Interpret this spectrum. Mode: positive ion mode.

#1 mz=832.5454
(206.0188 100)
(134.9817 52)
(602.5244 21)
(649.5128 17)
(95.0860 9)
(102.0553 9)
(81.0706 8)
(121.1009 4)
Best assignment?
By mass alone: 102.0553 C4H8NO2+, 95.0860 C7H11+, 81.0706 C6H9+. Eluted at 1212 s.

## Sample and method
Sample origin: Homo sapiens
Instrument: Exactive (Thermo Scientific)
Extract: chloroform/methanol
Strain: HepG2
Material: hepatoma cells
Treatment: untreated control
Data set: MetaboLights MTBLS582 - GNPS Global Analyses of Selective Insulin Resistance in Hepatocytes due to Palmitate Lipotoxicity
Keywords: Homo sapiens
